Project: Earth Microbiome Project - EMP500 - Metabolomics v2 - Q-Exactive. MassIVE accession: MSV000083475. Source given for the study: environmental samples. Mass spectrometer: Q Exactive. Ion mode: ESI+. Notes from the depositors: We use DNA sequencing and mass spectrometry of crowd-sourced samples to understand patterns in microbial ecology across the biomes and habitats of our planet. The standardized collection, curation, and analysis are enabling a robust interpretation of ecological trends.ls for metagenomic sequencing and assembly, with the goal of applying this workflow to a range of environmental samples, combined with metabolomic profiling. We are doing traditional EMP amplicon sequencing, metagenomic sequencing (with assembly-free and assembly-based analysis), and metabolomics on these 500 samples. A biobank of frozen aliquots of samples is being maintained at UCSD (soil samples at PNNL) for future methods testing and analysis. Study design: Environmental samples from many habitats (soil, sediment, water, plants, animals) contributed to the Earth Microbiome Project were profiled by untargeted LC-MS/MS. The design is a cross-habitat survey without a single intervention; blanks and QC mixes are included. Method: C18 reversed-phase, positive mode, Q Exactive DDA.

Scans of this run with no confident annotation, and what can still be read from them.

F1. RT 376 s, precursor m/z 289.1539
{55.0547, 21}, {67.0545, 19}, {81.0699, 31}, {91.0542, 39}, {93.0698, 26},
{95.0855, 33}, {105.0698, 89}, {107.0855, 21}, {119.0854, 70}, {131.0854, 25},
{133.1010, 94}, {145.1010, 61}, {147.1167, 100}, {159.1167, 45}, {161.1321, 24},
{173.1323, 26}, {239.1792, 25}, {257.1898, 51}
Likely Tributyl phosphate, CCCCOP(=O)(OCCCC)OCCCC (C12H27O4P, [M+Na]+). A better scan would help confirm this. (p = 0.73).
Structure candidates for C12H27O4P [M+Na]+, most likely first: 0.73 Tributyl phosphate, CCCCOP(=O)(OCCCC)OCCCC; 0.27 other
Peaks: 55.0547 C4H7+; 67.0545 C5H7+; 81.0699 C6H9+; 91.0542 C7H7+; 93.0698 C7H9+; 95.0855 C7H11+; 105.0698 C8H9+; 107.0855 C8H11+; 119.0854 C9H11+; 131.0854 C10H11+; 145.1010 C11H13+; 147.1167 C11H15+

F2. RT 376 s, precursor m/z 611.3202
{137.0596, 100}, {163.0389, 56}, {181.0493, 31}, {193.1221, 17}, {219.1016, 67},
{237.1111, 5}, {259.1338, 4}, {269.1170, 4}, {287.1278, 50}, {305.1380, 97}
Fragments with one fitting formula: 137.0596 C8H9O2+. Candidate ion formulas, none certain: C35H47O9+ (89% of fragment height).

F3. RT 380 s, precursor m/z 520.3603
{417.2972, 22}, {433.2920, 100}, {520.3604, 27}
Ion formula probably C28H51NNaO6+. A better scan would help confirm this. (p = 0.69).
Peaks: 417.2972 C24H42NaO4+; 433.2920 C24H42NaO5+ loss of C4H9NO; 520.3604 precursor

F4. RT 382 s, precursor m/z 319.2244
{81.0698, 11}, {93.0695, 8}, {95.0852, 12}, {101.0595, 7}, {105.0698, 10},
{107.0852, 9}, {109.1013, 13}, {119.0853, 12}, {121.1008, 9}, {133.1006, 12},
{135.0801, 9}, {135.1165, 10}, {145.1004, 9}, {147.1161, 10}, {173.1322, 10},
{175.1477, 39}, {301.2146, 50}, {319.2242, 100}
Ion formula probably C18H32NaO3+. (p = 0.66).
Peaks: 81.0698 C6H9+; 93.0695 C7H9+; 95.0852 C7H11+; 101.0595 C5H9O2+; 105.0698 C8H9+; 107.0852 C8H11+; 109.1013 C8H13+; 119.0853 C9H11+; 135.0801 C9H11O+; 135.1165 C10H15+; 145.1004 C11H13+; 147.1161 C11H15+; 173.1322 C13H17+; 175.1477 C13H19+; 319.2242 precursor

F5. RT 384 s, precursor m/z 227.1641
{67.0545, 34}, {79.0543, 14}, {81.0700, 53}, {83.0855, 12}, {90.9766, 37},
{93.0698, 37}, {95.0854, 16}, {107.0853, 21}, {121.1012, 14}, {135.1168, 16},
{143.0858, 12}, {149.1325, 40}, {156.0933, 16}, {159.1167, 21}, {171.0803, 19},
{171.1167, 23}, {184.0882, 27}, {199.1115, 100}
Likely formula C13H22O3 ([M+H]+, ion C13H23O3+). (p = 0.80).
Peaks: 67.0545 C5H7+; 79.0543 C6H7+; 81.0700 C6H9+; 83.0855 C6H11+; 93.0698 C7H9+; 95.0854 C7H11+; 107.0853 C8H11+; 135.1168 C10H15+ loss of C3H8O3; 143.0858 C11H11+ loss of C2H12O3; 149.1325 C11H17+ loss of C2H6O3; 159.1167 C12H15+ loss of CH8O3

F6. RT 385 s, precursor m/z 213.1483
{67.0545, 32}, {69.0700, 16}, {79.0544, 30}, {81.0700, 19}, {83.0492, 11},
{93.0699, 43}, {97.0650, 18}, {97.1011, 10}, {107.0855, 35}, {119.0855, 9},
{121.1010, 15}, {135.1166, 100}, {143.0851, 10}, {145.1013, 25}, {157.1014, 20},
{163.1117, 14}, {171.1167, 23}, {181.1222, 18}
Likely formula C12H22O4 ([M+H-H2O]+, ion C12H21O3+). A better scan would help confirm this. (p = 0.87).
Structure candidates for C12H22O4 [M+H-H2O]+, most likely first: 0.17 11-methoxy-11-oxoundecanoic acid, COC(=O)CCCCCCCCCC(=O)O; 0.06 Dodecanedioic acid, O=C(O)CCCCCCCCCCC(=O)O; 0.77 other
Peaks: 67.0545 C5H7+; 69.0700 C5H9+; 79.0544 C6H7+; 81.0700 C6H9+; 83.0492 C5H7O+; 93.0699 C7H9+; 97.0650 C6H9O+; 97.1011 C7H13+; 107.0855 C8H11+; 119.0855 C9H11+ loss of C3H10O3; 135.1166 C10H15+ loss of C2H6O3; 143.0851 C11H11+ loss of CH10O3; 145.1013 C11H13+ loss of CH8O3; 163.1117 C11H15O+ loss of CH6O2; 181.1222 C11H17O2+ loss of CH4O

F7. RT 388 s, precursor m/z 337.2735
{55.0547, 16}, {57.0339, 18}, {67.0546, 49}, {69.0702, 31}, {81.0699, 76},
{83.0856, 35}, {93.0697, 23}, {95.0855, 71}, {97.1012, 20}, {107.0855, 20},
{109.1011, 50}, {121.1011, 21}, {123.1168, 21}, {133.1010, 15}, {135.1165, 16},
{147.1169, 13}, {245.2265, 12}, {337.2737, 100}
Tentatively the lipid MG 18:2 (C21H38O4, [M+H-H2O]+). (p = 0.70).
Peaks: 55.0547 C4H7+; 57.0339 C3H5O+; 67.0546 C5H7+; 69.0702 C5H9+; 81.0699 C6H9+; 83.0856 C6H11+; 93.0697 C7H9+; 95.0855 C7H11+; 97.1012 C7H13+; 107.0855 C8H11+; 109.1011 C8H13+; 123.1168 C9H15+; 135.1165 C10H15+; 147.1169 C11H15+; 245.2265 C18H29+ loss of C3H8O3; 337.2737 precursor

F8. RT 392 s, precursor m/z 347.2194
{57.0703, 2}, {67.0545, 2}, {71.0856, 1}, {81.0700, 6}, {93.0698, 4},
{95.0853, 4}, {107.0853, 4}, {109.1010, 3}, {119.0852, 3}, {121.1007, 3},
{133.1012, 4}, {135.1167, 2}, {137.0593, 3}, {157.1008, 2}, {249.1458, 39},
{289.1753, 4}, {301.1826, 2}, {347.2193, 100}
Likely formula C19H32O4 ([M+Na]+, ion C19H32NaO4+). A better scan would help confirm this. (p = 0.74).
Peaks: 57.0703 C4H9+; 67.0545 C5H7+; 81.0700 C6H9+; 93.0698 C7H9+; 95.0853 C7H11+; 107.0853 C8H11+; 109.1010 C8H13+; 119.0852 C9H11+; 135.1167 C10H15+; 137.0593 C8H9O2+; 157.1008 C12H13+; 249.1458 C13H22NaO3+ loss of C6H10O; 347.2193 precursor

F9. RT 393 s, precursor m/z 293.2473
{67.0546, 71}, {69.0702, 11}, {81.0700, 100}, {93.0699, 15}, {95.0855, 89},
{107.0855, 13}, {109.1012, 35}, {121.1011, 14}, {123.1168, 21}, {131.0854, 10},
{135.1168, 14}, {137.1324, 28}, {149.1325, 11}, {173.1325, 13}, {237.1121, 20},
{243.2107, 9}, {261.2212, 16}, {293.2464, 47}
Tentatively the lipid FA 18:3 methyl ester (C19H32O2, [M+H]+). (p = 0.59).
Peaks: 67.0546 C5H7+; 69.0702 C5H9+; 81.0700 C6H9+; 93.0699 C7H9+; 95.0855 C7H11+; 107.0855 C8H11+; 109.1012 C8H13+; 123.1168 C9H15+; 131.0854 C10H11+; 135.1168 C10H15+; 137.1324 C10H17+; 149.1325 C11H17+; 243.2107 C18H27+ loss of CH6O2; 261.2212 C18H29O+ loss of CH4O; 293.2464 precursor

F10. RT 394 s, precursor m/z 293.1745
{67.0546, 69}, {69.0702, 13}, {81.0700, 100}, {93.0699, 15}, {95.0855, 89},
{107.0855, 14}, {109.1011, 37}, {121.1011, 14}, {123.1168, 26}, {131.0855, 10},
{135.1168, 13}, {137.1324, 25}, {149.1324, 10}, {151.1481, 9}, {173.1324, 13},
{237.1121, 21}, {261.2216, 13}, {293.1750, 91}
Likely formula C17H24O4 ([M+H]+, ion C17H25O4+). A better scan would help confirm this. (p = 0.78).
Peaks: 67.0546 C5H7+; 69.0702 C5H9+; 81.0700 C6H9+; 93.0699 C7H9+; 95.0855 C7H11+; 107.0855 C8H11+; 109.1011 C8H13+; 123.1168 C9H15+; 131.0855 C10H11+; 135.1168 C10H15+; 137.1324 C10H17+; 149.1324 C11H17+; 151.1481 C11H19+; 173.1324 C13H17+; 237.1121 C13H17O4+ loss of C4H8; 293.1750 precursor

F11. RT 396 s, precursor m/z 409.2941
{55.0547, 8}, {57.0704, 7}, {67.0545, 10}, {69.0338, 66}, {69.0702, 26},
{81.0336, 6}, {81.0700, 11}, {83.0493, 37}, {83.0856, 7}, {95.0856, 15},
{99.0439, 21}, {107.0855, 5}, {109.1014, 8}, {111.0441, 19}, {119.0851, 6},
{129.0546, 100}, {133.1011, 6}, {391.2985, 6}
Ion formula probably C24H41O5+. This ion alone may not settle the call. (p = 0.67).
Peaks: 55.0547 C4H7+; 57.0704 C4H9+; 67.0545 C5H7+; 69.0338 C4H5O+; 69.0702 C5H9+; 81.0336 C5H5O+; 81.0700 C6H9+; 83.0493 C5H7O+; 83.0856 C6H11+; 95.0856 C7H11+; 99.0439 C5H7O2+; 107.0855 C8H11+; 109.1014 C8H13+; 111.0441 C6H7O2+; 119.0851 C9H11+; 129.0546 C6H9O3+

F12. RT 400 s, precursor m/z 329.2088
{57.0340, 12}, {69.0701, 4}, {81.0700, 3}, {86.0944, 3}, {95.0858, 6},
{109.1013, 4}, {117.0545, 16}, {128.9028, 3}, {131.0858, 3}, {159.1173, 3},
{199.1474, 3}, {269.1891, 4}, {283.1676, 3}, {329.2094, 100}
Ion formula probably C19H30NaO3+. A better scan would help confirm this. (p = 0.74).
Structure candidates for C19H30O3 [M+Na]+, most likely first: 0.07 CC12CC(O)C3C(CCC4CC(O)CCC43C)C1CCC2=O; 0.07 3beta,7alpha-dihydroxy-5alpha-androstan-17-one, CC12CCC3C(C(O)CC4CC(O)CCC43C)C1CCC2=O; 0.86 other
Peaks: 57.0340 C3H5O+; 69.0701 C5H9+; 81.0700 C6H9+; 95.0858 C7H11+; 109.1013 C8H13+; 117.0545 C5H9O3+; 131.0858 C10H11+; 159.1173 C12H15+; 199.1474 C15H19+; 269.1891 C19H25O+ loss of H5NaO2; 283.1676 C17H24NaO2+ loss of C2H6O; 329.2094 precursor

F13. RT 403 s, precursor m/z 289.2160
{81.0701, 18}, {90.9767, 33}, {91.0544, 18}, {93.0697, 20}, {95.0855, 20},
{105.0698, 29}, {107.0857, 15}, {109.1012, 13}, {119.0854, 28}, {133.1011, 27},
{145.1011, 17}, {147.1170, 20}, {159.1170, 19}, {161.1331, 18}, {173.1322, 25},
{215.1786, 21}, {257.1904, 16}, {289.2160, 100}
The ion is C19H29O2+. (p = 1.00).
Peaks: 81.0701 C6H9+; 91.0544 C7H7+; 93.0697 C7H9+; 95.0855 C7H11+; 105.0698 C8H9+; 107.0857 C8H11+; 109.1012 C8H13+; 119.0854 C9H11+; 145.1011 C11H13+; 147.1170 C11H15+; 159.1170 C12H15+; 161.1331 C12H17+; 173.1322 C13H17+; 215.1786 C16H23+ loss of C3H6O2; 257.1904 C18H25O+ loss of CH4O; 289.2160 precursor

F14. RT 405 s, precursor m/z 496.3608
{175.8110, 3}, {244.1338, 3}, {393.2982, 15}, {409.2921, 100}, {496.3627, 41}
Ion formula probably C26H51NNaO6+. A better scan would help confirm this. (p = 0.73).
Peaks: 393.2982 C22H42NaO4+; 409.2921 C22H42NaO5+ loss of C4H9NO; 496.3627 precursor

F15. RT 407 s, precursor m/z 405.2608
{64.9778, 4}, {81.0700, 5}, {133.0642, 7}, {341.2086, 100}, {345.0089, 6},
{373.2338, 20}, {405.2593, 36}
Likely formula C22H38O5 ([M+Na]+, ion C22H38NaO5+). (p = 0.79).
Structure candidates for C22H38O5 [M+Na]+, most likely first: 0.15 CCCCCC(C=CC1C(OC)CC(O)C1CC=CCCCC(=O)O)OC; 0.09 COC1(C=CCCCCCCO)CCCC1(CC=CCCCC(=O)O)OC; 0.04 COC1CCC(CC=CCCCC(=O)O)(OC)C1C=CCCCCCCO; 0.72 other
Peaks: 81.0700 C6H9+; 133.0642 C9H9O+; 373.2338 C21H34NaO4+ loss of CH4O; 405.2593 precursor
